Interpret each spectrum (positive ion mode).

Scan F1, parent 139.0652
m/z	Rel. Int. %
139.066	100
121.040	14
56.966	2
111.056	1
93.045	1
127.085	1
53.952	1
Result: Unknown. The spectrum may be mixed. tR 5.2 min. Energy setting: 35.

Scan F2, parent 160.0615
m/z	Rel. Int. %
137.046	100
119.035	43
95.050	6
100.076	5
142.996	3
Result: By mass alone: 119.035 C5H3N4+, 95.050 C6H7O+. tR 5.1 min. Energy setting: 35.

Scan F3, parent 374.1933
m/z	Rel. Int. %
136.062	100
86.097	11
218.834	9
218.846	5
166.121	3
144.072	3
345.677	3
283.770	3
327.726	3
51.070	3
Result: By mass alone: 136.062 C5H6N5+, 86.097 C5H12N+. Commonly read as 136.062 (protonated adenine), though other structures fit. tR 5.2 min. Energy setting: 35.

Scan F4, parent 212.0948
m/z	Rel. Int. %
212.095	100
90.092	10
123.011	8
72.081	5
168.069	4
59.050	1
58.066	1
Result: Composition C7H18NO4S+; not identified further. (p = 1.00). tR 5.1 min. Energy setting: 35.
Chance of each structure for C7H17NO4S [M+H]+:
  C[N+](C)(CCO)CCCS(=O)(=O)[O-], p=0.30
  none of these, p=0.70
Peaks:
  m/z 58.066 C3H8N+ (loss of C4H10O4S)
  m/z 59.050 C3H7O+ (loss of C4H11NO3S)
  m/z 72.081 C4H10N+ (loss of C3H8O4S)
  m/z 90.092 C4H12NO+ (loss of C3H6O3S)
  m/z 123.011 C3H7O3S+ (loss of C4H11NO)
  m/z 168.069 C5H14NO3S+ (loss of C2H4O)
  m/z 212.095 precursor

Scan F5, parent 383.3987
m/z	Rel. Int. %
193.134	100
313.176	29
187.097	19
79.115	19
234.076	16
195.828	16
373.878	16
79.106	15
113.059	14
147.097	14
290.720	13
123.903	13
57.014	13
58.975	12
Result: Tentative formulas, best first: C24H51N2O+ (16% of fragment height). tR 5.1 min. Energy setting: 35.

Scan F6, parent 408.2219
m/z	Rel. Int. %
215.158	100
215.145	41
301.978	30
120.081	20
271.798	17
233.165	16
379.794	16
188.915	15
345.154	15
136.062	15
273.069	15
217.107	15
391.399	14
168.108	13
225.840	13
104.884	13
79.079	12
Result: By mass alone: 136.062 C5H6N5+, 120.081 C8H10N+. Commonly read as 136.062 (protonated adenine), 120.081 (phenylalanine immonium), though other structures fit. tR 5.1 min. Energy setting: 35.

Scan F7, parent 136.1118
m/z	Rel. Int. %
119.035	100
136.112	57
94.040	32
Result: Ion formula probably C9H14N+. The spectrum may be mixed. tR 5.2 min. Energy setting: 35.

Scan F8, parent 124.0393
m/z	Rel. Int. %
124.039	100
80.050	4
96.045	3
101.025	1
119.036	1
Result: [M+H]+ of C6H5NO2; a weak lead is nicotinic acid, O=C(O)c1cccnc1 or something close to it. Likely class: Pyridines and derivatives. (p = 0.52). tR 5.2 min. Energy setting: 35.
Chance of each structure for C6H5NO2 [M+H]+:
  nicotinic acid, O=C(O)c1cccnc1, p=0.38
  Isonicotinic acid, O=C(O)c1ccncc1, p=0.10
  none of these, p=0.52
Peaks:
  m/z 80.050 C5H6N+ (loss of CO2)
  m/z 96.045 C5H6NO+ (loss of CO)
  m/z 124.039 precursor

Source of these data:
Mass spectrometer: Q Exactive
Latitude and longitude as deposited: 48.15 N, 123.01 W
Method: HILIC positive mode DDA
Setting: Puget Sound seawater, 8 m depth, summer
Time: 96 hours
Treatment: 13C7,15N-labelled homarine
Material: marine particulate matter on filter
Dose: 90 nM
Project: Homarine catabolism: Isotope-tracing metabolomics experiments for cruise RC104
